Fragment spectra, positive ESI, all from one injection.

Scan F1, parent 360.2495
{"data": [[259.2024, 10, "C13H27N2O3+ (loss of C4H7NO2)"], [245.1868, 14, "C12H25N2O3+ (loss of C5H9NO2)"], [213.1597, 15, "C11H21N2O2+ (loss of C6H13NO3)"], [186.1661, 14], [185.1652, 80, "C10H21N2O+ (loss of C7H13NO4)"], [173.1285, 21, "C8H17N2O2+ (loss of C9H17NO3)"], [172.1506, 8], [171.1495, 63, "C9H19N2O+ (loss of C8H15NO4)"], [161.1380, 11], [160.1321, 60], [147.1213, 8], [146.1175, 70, "C7H16NO2+"], [86.0974, 100, "C5H12N+"], [72.0824, 48]]}
Annotation: Ion C17H34N3O5+, likely [M+H]+ of C17H33N3O5; structure open. Class: Polypeptides. A better scan would help confirm this. (p = 0.92). It comes off at 4.4 min.

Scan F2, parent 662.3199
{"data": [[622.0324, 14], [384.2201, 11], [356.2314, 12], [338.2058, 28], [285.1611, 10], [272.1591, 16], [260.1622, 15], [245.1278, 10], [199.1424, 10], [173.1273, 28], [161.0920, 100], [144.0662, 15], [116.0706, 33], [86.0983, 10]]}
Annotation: By mass alone: 161.0920 C6H13N2O3+, 144.0662 C6H10NO3+, 116.0706 C5H10NO2+. No formula scored well. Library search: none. It comes off at 4.1 min.

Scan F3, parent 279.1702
{"data": [[263.1274, 2], [262.1220, 3], [166.0852, 12], [144.1015, 2], [131.0490, 3], [130.0658, 2], [129.1036, 4], [121.0831, 11], [120.0810, 100, "C8H10N+ (loss of C7H13NO3)"], [110.0705, 3], [103.0538, 7, "C8H7+ (loss of C7H16N2O3)"], [86.0974, 29, "C5H12N+ (loss of C10H11NO3)"], [84.0820, 3], [70.0668, 4]]}
Annotation: Ion formula probably C15H23N2O3+. The call may need more than this one scan. (p = 0.52). It comes off at 3.5 min.

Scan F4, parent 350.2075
{"data": [[205.0949, 6], [191.1180, 6, "C11H15N2O+ (loss of C7H13NO3)"], [189.0743, 8], [188.0719, 47], [159.0902, 11], [146.0606, 16, "C9H8NO+"], [136.0768, 13, "C8H10NO+"], [132.0811, 6, "C9H10N+"], [130.0660, 6, "C9H8N+"], [129.1018, 16, "C6H13N2O+"], [120.0814, 100, "C8H10N+"], [110.0725, 15], [103.0551, 13, "C8H7+"], [84.0829, 9]]}
Annotation: Tentatively Ala-Phe-Leu, CC(C)CC(NC(=O)C(Cc1ccccc1)NC(=O)C(C)N)C(=O)O or a related isomer (C18H27N3O4, [M+H]+). (p = 0.52). It comes off at 3.8 min.

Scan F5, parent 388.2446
{"data": [[275.1572, 9], [274.1479, 13], [273.1442, 74, "C12H21N2O5+ (loss of C6H13NO)"], [213.1586, 6], [185.1651, 44, "C10H21N2O+"], [177.0951, 10], [176.0913, 100, "C7H14NO4+"], [159.0871, 8], [158.0811, 68, "C7H12NO3+"], [102.0553, 9, "C4H8NO2+"], [86.0973, 52, "C5H12N+"], [84.0461, 11], [72.0827, 6], [70.0664, 14]]}
Annotation: Ion formula probably C18H34N3O6+. (p = 0.53). It comes off at 3.6 min.

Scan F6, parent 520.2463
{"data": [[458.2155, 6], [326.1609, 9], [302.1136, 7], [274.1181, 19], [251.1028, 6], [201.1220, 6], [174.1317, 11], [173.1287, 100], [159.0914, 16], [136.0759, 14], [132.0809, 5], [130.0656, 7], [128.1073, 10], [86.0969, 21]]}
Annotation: By mass alone: 173.1287 C8H17N2O2+, 159.0914 C10H11N2+, 136.0759 C8H10NO+, 132.0809 C9H10N+, 130.0656 C9H8N+, 128.1073 C7H14NO+, 86.0969 C5H12N+. Often a marker: 159.0914 (tryptophan immonium), 86.0969 (leucine or isoleucine immonium); isomers are possible. No formula scored well. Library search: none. It comes off at 4.2 min.

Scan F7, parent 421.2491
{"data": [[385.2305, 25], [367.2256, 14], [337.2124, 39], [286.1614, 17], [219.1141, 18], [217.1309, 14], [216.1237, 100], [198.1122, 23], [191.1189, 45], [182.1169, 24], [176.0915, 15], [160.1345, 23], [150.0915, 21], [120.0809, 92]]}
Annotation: By mass alone: 150.0915 C9H12NO+, 120.0809 C8H10N+. Often a marker: 120.0809 (phenylalanine immonium); isomers are possible. No formula scored well. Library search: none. It comes off at 3.9 min.

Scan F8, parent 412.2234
{"data": [[410.2133, 4], [220.1519, 4], [219.1492, 22, "C13H19N2O+ (loss of C10H11NO3)"], [155.0801, 11], [150.0581, 14], [133.0644, 41, "C9H9O+"], [133.0318, 5], [130.0656, 4, "C9H8N+"], [129.0995, 4], [127.0867, 6, "C6H11N2O+"], [121.0838, 7], [120.0806, 100, "C8H10N+"], [110.0713, 7, "C5H8N3+"], [105.0699, 7, "C8H9+"]]}
Annotation: Ion formula probably C23H30N3O4+. (p = 0.64). It comes off at 4.2 min.

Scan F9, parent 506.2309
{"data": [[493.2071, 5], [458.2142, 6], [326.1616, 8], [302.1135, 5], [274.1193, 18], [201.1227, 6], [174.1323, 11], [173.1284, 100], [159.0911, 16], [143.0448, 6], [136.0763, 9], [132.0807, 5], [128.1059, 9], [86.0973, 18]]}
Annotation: By mass alone: 173.1284 C8H17N2O2+, 143.0448 C5H7N2O3+, 136.0763 C8H10NO+. No formula scored well. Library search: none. It comes off at 3.8 min.

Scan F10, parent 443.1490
{"data": [[251.0687, 7], [234.0423, 3], [194.0892, 3], [193.0858, 23, "C11H13O3+"], [188.0386, 2], [162.0632, 11], [161.0598, 100, "C10H9O2+"], [143.0583, 3], [134.0693, 4], [133.0649, 35, "C9H9O+"], [130.0504, 4], [122.0269, 5, "C3H8NO2S+"], [115.0545, 3], [105.0705, 9, "C8H9+"]]}
Annotation: Ion C19H27N2O8S+, likely [M+H]+ of C19H26N2O8S; structure open. (p = 0.88). It comes off at 3.7 min.
Chance of each structure for C19H26N2O8S [M+H]+: N-gamma-glutamyl-S-sinapyl-cysteine, COc1cc(C=CCSCC(NC(=O)CCC(N)C(=O)O)C(=O)O)cc(OC)c1O (0.27) | none of these (0.73)

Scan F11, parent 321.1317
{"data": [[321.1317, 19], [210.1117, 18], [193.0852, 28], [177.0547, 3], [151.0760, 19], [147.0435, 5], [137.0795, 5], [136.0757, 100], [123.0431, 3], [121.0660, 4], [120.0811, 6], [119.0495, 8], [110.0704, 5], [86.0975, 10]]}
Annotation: By mass alone: 151.0760 C9H11O2+, 136.0757 C8H10NO+, 120.0811 C8H10N+. Often a marker: 136.0757 (tyrosine immonium); isomers are possible. No formula scored well. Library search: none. It comes off at 3.9 min.

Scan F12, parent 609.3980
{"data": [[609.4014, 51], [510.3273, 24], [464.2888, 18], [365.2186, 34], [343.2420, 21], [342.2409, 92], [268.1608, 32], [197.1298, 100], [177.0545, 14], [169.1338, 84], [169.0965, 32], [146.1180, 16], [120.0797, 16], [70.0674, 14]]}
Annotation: By mass alone: 169.1338 C9H17N2O+, 146.1180 C7H16NO2+. No formula scored well. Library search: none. It comes off at 4.3 min.

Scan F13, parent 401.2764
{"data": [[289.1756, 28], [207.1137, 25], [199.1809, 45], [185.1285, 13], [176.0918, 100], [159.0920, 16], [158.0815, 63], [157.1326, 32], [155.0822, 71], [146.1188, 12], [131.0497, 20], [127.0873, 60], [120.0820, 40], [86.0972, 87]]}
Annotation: By mass alone: 159.0920 C10H11N2+, 158.0815 C7H12NO3+, 155.0822 C7H11N2O2+, 127.0873 C6H11N2O+. Often a marker: 159.0920 (tryptophan immonium); isomers are possible. No formula scored well. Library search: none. It comes off at 3.9 min.

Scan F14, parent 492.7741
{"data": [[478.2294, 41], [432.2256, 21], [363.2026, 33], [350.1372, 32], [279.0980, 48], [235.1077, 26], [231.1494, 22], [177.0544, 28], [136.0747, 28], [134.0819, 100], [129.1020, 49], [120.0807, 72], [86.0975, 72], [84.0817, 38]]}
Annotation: By mass alone: 129.1020 C6H13N2O+, 120.0807 C8H10N+. Often a marker: 120.0807 (phenylalanine immonium); isomers are possible. No formula scored well. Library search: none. It comes off at 4.4 min.

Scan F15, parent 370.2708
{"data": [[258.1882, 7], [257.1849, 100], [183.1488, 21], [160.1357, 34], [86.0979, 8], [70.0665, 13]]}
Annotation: Ion C19H36N3O4+, likely [M+H]+ of C19H35N3O4; structure open. It comes off at 4.5 min.

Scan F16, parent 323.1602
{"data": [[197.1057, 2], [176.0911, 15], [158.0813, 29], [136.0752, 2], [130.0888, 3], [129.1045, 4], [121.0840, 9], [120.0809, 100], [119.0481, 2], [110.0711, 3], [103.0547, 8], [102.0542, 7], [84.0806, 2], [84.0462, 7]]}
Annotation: Neutral losses: C8H13NO5 to 120.0809. By mass alone: 158.0813 C7H12NO3+, 120.0809 C8H10N+, 103.0547 C8H7+. Often a marker: 120.0809 (phenylalanine immonium); isomers are possible. No formula scored well. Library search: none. It comes off at 3.6 min.

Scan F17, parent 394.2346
{"data": [[375.2540, 9], [276.1840, 6], [259.1568, 6], [233.1627, 11], [199.1819, 7], [194.1173, 26, "C11H16NO2+"], [174.1300, 10], [173.1295, 66, "C8H17N2O2+"], [128.1083, 11], [121.0855, 13], [120.0805, 100, "C8H10N+"], [101.0696, 5], [86.0976, 16], [72.0838, 5]]}
Annotation: Ion C20H32N3O5+, likely [M+H]+ of C20H31N3O5; structure open. A better scan would help confirm this. (p = 0.80). It comes off at 4.3 min.

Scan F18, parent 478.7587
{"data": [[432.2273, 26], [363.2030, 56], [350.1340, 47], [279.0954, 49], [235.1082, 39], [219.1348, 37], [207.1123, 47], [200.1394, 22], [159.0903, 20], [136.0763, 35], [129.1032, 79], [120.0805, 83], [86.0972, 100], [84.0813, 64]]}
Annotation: By mass alone: 136.0763 C8H10NO+, 120.0805 C8H10N+, 84.0813 C5H10N+. Often a marker: 136.0763 (tyrosine immonium), 120.0805 (phenylalanine immonium), 84.0813 (lysine or pipecolate immonium); isomers are possible. No formula scored well. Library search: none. It comes off at 4.0 min.

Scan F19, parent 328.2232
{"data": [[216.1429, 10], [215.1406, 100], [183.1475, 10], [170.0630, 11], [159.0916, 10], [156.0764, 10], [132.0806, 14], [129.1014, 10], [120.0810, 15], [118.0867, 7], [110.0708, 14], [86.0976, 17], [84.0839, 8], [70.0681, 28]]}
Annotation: By mass alone: 156.0764 C6H10N3O2+, 132.0806 C9H10N+, 120.0810 C8H10N+, 118.0867 C5H12NO2+, 110.0708 C5H8N3+. Often a marker: 120.0810 (phenylalanine immonium); isomers are possible. No formula scored well. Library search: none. It comes off at 3.6 min.

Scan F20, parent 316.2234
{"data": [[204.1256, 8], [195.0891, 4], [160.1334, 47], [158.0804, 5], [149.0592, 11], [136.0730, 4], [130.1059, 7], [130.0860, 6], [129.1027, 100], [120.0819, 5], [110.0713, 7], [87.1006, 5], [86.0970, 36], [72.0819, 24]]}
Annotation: By mass alone: 160.1334 C8H18NO2+, 130.0860 C6H12NO2+, 129.1027 C6H13N2O+, 110.0713 C5H8N3+, 86.0970 C5H12N+. Often a marker: 86.0970 (leucine or isoleucine immonium); isomers are possible. Candidate ion formulas, none certain: C15H30N3O4+ 0.26. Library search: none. It comes off at 4.1 min.

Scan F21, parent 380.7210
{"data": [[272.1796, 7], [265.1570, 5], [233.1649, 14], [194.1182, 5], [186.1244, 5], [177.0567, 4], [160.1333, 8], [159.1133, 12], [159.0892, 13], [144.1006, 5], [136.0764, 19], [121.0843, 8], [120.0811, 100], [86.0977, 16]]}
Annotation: By mass alone: 160.1333 C8H18NO2+, 159.1133 C7H15N2O2+, 136.0764 C8H10NO+, 120.0811 C8H10N+. Often a marker: 136.0764 (tyrosine immonium), 120.0811 (phenylalanine immonium); isomers are possible. No formula scored well. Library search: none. It comes off at 4.2 min.

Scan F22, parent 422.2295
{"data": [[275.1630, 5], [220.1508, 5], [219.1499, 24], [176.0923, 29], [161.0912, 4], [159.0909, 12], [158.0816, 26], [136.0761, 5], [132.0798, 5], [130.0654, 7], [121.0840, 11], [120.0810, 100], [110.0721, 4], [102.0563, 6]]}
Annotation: Neutral losses: C8H13NO5 to 219.1499. By mass alone: 158.0816 C7H12NO3+, 130.0654 C9H8N+, 120.0810 C8H10N+. Often a marker: 120.0810 (phenylalanine immonium); isomers are possible. No formula scored well. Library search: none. It comes off at 3.8 min.

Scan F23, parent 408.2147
{"data": [[249.1189, 21], [243.1345, 6, "C11H19N2O4+ (loss of C9H11NO2)"], [197.1290, 13, "C10H17N2O2+"], [187.0898, 5], [159.0905, 15], [136.0762, 20, "C8H10NO+"], [132.1025, 6, "C6H14NO2+"], [132.0802, 6, "C9H10N+"], [121.0841, 12], [120.0809, 100, "C8H10N+"], [102.0557, 5, "C4H8NO2+"], [86.0985, 13], [84.0828, 7], [84.0497, 5]]}
Annotation: Tentatively Phe-Ile-Glu, CCC(C)C(NC(=O)C(N)Cc1ccccc1)C(=O)NC(CCC(=O)O)C(=O)O or a related isomer (C20H29N3O6, [M+H]+). (p = 0.52). It comes off at 4.0 min.

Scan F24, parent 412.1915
{"data": [[281.1494, 10, "C14H21N2O4+ (loss of C5H9NOS)"], [268.1201, 9], [267.1165, 47, "C13H19N2O2S+ (loss of C6H11NO3)"], [223.0960, 6], [222.0946, 45, "C12H16NOS+ (loss of C7H14N2O4)"], [219.1117, 4], [174.0917, 12, "C11H12NO+"], [148.0755, 9, "C9H10NO+"], [146.0609, 12, "C9H8NO+"], [137.0785, 8], [136.0757, 100, "C8H10NO+"], [121.0649, 11, "C8H9O+"], [118.0868, 5, "C5H12NO2+"], [104.0532, 21, "C4H10NS+"]]}
Annotation: Likely Met-Tyr-Val, CSCCC(N)C(=O)NC(Cc1ccc(O)cc1)C(=O)NC(C(=O)O)C(C)C or a close isomer (C19H29N3O5S, [M+H]+). (p = 0.71). It comes off at 3.7 min.
Chance of each structure for C19H29N3O5S [M+H]+: Met-Tyr-Val, CSCCC(N)C(=O)NC(Cc1ccc(O)cc1)C(=O)NC(C(=O)O)C(C)C (0.71) | none of these (0.29)

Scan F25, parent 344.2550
{"data": [[231.1669, 3], [199.1833, 7], [187.1063, 4], [171.1485, 4], [160.1326, 27, "C8H18NO2+ (loss of C9H16N2O2)"], [159.1130, 100, "C7H15N2O2+ (loss of C10H19NO2)"], [146.1160, 3], [120.0789, 3], [118.0881, 3], [114.0928, 17], [87.0551, 5, "C3H7N2O+"], [86.0969, 47, "C5H12N+"], [72.0826, 10], [70.0669, 3]]}
Annotation: Ion C17H34N3O4+, likely [M+H]+ of C17H33N3O4; structure open. (p = 0.86). It comes off at 4.1 min.

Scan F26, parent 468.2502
{"data": [[468.2500, 61, "C26H34N3O5+ (precursor)"], [322.2119, 25, "C17H28N3O3+ (loss of C9H6O2)"], [292.2023, 27, "C16H26N3O2+ (loss of C10H8O3)"], [275.1780, 13], [234.1136, 21, "C13H16NO3+"], [229.1541, 19, "C11H21N2O3+"], [205.1065, 18], [204.1023, 84, "C12H14NO2+"], [178.0589, 10], [177.0544, 100, "C10H9O3+"], [147.0448, 71, "C9H7O2+"], [145.0285, 27, "C9H5O2+"], [136.0759, 22, "C8H10NO+"], [120.0818, 19, "C8H10N+"]]}
Annotation: Tentatively COc1cc(C=CC(=O)NCCCCN(CCCN)C(=O)C=Cc2ccc(O)cc2)ccc1O or a related isomer (C26H33N3O5, [M+H]+). Class: Cinnamic acids and derivatives. (p = 0.53). It comes off at 3.9 min.
Chance of each structure for C26H33N3O5 [M+H]+: COc1cc(C=CC(=O)NCCCCN(CCCN)C(=O)C=Cc2ccc(O)cc2)ccc1O (0.12) | COc1cc(C=CC(=O)NCCCCNCCCNC(=O)C=Cc2ccc(O)cc2)ccc1O (0.11) | COc1cc(C=CC(=O)N(CCCCN)CCCNC(=O)C=Cc2ccc(O)cc2)ccc1O (0.10) | COc1cc(C=CC(=O)NCCCNCCCCNC(=O)C=Cc2ccc(O)cc2)ccc1O (0.05) | none of these (0.62)

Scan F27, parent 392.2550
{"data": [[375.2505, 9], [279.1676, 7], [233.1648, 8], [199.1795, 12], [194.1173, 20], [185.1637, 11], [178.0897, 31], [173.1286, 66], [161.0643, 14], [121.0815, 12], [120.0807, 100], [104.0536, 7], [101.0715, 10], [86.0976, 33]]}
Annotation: By mass alone: 173.1286 C8H17N2O2+, 120.0807 C8H10N+, 101.0715 C4H9N2O+. Often a marker: 120.0807 (phenylalanine immonium); isomers are possible. No formula scored well. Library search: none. It comes off at 4.3 min.

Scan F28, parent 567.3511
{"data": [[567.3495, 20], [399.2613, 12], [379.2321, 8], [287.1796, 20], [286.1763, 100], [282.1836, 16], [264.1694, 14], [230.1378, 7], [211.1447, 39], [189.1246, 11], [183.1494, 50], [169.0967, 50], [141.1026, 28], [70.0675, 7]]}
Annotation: By mass alone: 141.1026 C7H13N2O+. No formula scored well. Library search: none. It comes off at 3.9 min.

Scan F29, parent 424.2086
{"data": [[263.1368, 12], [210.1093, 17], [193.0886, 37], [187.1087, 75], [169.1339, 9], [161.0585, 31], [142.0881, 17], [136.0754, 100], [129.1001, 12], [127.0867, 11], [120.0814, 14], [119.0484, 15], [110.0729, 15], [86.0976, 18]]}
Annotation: By mass alone: 169.1339 C9H17N2O+, 136.0754 C8H10NO+, 127.0867 C6H11N2O+, 120.0814 C8H10N+. Often a marker: 136.0754 (tyrosine immonium); isomers are possible. No formula scored well. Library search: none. It comes off at 3.7 min.

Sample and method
Source given for the study: food metagenome
Instrument: maXis
Preparation in this study: Samples extracted in ethanol following FoodOmics protocols; C18 reversed-phase UHPLC with Bruker maXis Impact QTOF, positive polarity, LC-MS and LC-MS/MS.
Extract: ethanol
Treatment: raw
Material: pineapple
Method: C18 RP-UHPLC, maXis Impact QTOF, positive mode
Title: Qiime2 Metabolomics Plugin - Tutorial - Categorical Data
Tags: categorical data, food
Repository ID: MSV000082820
